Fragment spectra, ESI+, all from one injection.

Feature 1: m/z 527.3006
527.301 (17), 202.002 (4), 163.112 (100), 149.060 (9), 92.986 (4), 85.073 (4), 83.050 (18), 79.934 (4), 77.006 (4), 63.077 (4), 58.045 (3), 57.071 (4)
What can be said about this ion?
By mass alone: 163.112 C11H15O+, 83.050 C5H7O+. tR 559 s.

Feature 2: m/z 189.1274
189.128 (60, C13H17O+ precursor), 172.087 (10), 149.024 (4), 148.087 (9), 134.068 (3), 133.065 (100, C9H9O+), 107.060 (3), 58.045 (2)
Which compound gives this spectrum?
C13H17O+; most likely C13H16O as [M+H]+. No structure assigned. A better scan would help confirm this. tR 440 s.

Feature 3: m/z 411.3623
411.363 (100, C29H47O+ precursor), 111.117 (6, C8H15+), 81.070 (23, C6H9+), 77.768 (5), 65.825 (5), 61.431 (5), 59.599 (4)
Identity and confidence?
The ion is C29H47O+. A better scan would help confirm this. tR 465 s.
Structure candidates for C29H46O [M+H]+, most likely first: Stigmasta-3,5-dien-7-one, CCC(CCC(C)C1CCC2C3C(=O)C=C4C=CCCC4(C)C3CCC12C)C(C)C: 23% | Calysterol, CC(C)C1=C(CC(C)C2CCC3C4CC=C5CC(O)CCC5(C)C4CCC23C)C1C: 8% | CCC(C=CC(C)C1CCC2C3CC(=O)C4=CCCCC4(C)C3CCC12C)C(C)C: 7% | C=C1C(=O)CC2CCC3(C)C4CCC5(C)C(C(C)CCCC(C)C)CCC5C4CC123: 4% | stigmast-1,4-dien-3-one, CCC(CCC(C)C1CCC2C3CCC4=CC(=O)C=CC4(C)C3CCC12C)C(C)C: 4% | other: 54%

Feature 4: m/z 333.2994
133.086 (14), 99.105 (11), 89.060 (100), 71.086 (20, C5H11+), 62.936 (8), 57.070 (23, C4H9+)
What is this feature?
[M+H]+ of C19H40O4; a weak lead is 2-[2-(2-tridecoxyethoxy)ethoxy]ethanol, CCCCCCCCCCCCCOCCOCCOCCO or something close to it. A better scan would help confirm this. tR 454 s.
Structure candidates for C19H40O4 [M+H]+, most likely first: 2-[2-(2-tridecoxyethoxy)ethoxy]ethanol, CCCCCCCCCCCCCOCCOCCOCCO: 52% | 2-[2-[2-(11-methyldodecoxy)ethoxy]ethoxy]ethanol, CC(C)CCCCCCCCCCOCCOCCOCCO: 3% | other: 45%

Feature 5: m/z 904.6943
632.987 (7), 568.338 (7), 323.345 (6), 243.116 (6), 235.742 (7), 177.113 (14, C8H17O4+), 133.086 (46, C6H13O3+), 117.091 (11, C6H13O2+), 89.060 (100, C4H9O2+), 87.044 (8, C4H7O2+), 71.086 (10, C5H11+), 57.071 (13, C4H9+)
Which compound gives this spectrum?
C46H98NO15+; most likely C46H94O15 as [M+NH4]+. No structure assigned. tR 542 s.
Structure candidates for C46H94O15 [M+NH4]+, most likely first: CCCCCCCCCCCCCCCCCCOCCOCCOCCOCCOCCOCCOCCOCCOCCOCCOCCOCCOCCOCCO: 49% | other: 51%

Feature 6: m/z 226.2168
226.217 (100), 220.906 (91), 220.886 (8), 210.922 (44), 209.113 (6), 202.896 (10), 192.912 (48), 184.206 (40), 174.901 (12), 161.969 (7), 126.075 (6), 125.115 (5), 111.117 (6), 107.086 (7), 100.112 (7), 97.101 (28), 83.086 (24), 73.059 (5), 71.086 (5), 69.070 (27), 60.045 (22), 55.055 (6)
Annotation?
Best ion formula, uncertain: C14H28NO+. tR 711 s.

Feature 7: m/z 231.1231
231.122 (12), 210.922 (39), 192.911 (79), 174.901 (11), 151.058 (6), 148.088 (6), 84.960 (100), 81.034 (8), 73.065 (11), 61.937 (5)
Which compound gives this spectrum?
Best ion formula, uncertain: C11H19O5+. This ion alone may not settle the call. Much of the strong signal is not assigned to this ion. tR 409 s.

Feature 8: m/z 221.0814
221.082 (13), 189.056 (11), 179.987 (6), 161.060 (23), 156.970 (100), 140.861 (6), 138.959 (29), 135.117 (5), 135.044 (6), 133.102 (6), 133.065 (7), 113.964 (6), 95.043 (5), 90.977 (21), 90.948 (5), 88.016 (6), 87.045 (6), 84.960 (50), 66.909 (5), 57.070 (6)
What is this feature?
The ion is C12H13O4+. A better scan would help confirm this. Much of the strong signal is not assigned to this ion. tR 370 s.

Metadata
Sample origin: Homo sapiens
MS platform: Q Exactive
Extract: 80% methanol
Time: 19:00 h
Material: saliva
Data set: SEED - Saliva Dataset
